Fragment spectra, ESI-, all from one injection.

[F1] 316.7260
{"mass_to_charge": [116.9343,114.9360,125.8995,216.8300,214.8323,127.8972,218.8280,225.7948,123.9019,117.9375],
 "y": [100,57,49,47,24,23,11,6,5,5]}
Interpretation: Reads as inorganic or metal-containing ion. It comes off at 693 s. CE 77.

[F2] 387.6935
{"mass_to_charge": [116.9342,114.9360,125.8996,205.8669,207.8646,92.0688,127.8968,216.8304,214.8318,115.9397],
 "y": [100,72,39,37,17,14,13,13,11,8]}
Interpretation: Reads as inorganic or metal-containing ion. It comes off at 689 s. CE 77.

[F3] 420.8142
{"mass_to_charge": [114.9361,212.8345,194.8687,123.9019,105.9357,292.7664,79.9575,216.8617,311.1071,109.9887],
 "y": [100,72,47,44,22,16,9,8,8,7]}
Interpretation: Reads as inorganic or metal-containing ion. It comes off at 690 s. CE 77.

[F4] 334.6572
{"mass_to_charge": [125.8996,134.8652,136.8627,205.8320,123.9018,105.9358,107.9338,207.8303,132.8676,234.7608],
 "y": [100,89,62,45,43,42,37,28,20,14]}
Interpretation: Reads as inorganic or metal-containing ion. The spectrum may be mixed. It comes off at 689 s. CE 77.

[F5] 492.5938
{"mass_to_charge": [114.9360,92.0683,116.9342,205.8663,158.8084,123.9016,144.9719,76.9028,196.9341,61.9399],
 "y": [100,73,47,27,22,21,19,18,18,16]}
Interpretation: Reads as inorganic or metal-containing ion. It comes off at 690 s. CE 77.

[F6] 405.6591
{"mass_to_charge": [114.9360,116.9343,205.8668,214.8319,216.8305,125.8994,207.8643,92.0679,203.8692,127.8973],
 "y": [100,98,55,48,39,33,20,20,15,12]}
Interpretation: Reads as inorganic or metal-containing ion. It comes off at 689 s. CE 77.

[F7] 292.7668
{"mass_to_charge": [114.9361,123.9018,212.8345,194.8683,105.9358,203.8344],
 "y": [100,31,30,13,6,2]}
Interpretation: Reads as inorganic or metal-containing ion. It comes off at 688 s. CE 77.

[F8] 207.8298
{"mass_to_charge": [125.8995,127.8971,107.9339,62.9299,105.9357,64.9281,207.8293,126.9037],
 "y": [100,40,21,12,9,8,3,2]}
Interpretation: Reads as inorganic or metal-containing ion. It comes off at 692 s. CE 77.

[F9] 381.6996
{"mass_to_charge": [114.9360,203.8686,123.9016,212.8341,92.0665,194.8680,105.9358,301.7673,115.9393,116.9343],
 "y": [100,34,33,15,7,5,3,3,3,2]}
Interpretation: Reads as inorganic or metal-containing ion. It comes off at 693 s. CE 77.

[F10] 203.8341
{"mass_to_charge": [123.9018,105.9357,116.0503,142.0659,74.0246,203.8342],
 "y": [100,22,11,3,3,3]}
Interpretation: Reads as inorganic or metal-containing ion. It comes off at 692 s. CE 77.

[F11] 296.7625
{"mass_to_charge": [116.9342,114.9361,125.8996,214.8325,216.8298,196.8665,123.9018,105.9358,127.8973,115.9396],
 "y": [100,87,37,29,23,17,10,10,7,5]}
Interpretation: Reads as inorganic or metal-containing ion. It comes off at 692 s. CE 77.

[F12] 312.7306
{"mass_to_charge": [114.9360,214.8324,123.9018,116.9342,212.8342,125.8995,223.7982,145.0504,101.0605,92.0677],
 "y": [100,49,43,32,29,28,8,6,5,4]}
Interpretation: Reads as inorganic or metal-containing ion. It comes off at 692 s. CE 77.

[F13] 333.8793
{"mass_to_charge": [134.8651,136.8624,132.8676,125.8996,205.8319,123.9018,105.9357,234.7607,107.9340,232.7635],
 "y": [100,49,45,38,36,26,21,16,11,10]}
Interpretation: Reads as inorganic or metal-containing ion. It comes off at 689 s. CE 77.

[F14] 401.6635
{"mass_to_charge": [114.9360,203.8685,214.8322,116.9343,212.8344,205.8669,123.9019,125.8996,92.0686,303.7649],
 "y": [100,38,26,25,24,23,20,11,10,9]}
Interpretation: Reads as inorganic or metal-containing ion. It comes off at 689 s. CE 77.

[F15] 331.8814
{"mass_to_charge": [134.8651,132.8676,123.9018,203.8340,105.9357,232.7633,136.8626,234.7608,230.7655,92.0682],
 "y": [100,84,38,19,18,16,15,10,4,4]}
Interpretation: Reads as inorganic or metal-containing ion. The spectrum may be mixed. It comes off at 689 s. CE 77.

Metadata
Mass spectrometer: Thermo Q Exactive Orbitrap
Preparation in this study: Cells quenched with liquid nitrogen, extracted with ice-cold methanol by freeze/thaw cycles, dried and resuspended. ZIC-pHILIC HILIC on Dionex 3000 with Q Exactive Orbitrap, positive/negative polarity switching, full scan.
Run type: pooled QC
Method: MS/MS negative mode
Sample: material: Cultured cells; chromatography: HILIC; SeQuant ZIC-pHILIC (150 x 4.2 mm, 5 um)
Project: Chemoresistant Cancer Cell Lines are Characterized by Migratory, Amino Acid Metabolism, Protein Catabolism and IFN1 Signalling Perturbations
